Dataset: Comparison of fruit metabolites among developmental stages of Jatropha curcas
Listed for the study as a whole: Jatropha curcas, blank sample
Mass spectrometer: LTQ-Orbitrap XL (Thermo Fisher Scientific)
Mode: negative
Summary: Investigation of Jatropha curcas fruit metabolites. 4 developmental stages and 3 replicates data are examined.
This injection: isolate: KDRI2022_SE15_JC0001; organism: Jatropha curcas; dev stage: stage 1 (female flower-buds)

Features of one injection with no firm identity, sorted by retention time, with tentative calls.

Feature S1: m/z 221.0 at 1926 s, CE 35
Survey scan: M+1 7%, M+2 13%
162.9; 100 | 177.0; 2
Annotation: The ion is C8H5Cl2O3-. What was isolated is the M+2 isotope of that ion.

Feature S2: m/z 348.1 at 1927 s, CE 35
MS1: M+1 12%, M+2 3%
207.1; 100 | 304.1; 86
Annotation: Best ion formula, uncertain: C16H18N3O4S-. A better scan would help confirm this.

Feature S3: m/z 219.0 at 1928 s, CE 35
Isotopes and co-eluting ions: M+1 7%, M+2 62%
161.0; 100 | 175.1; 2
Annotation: Best ion formula, uncertain: C8H5Cl2O3-.
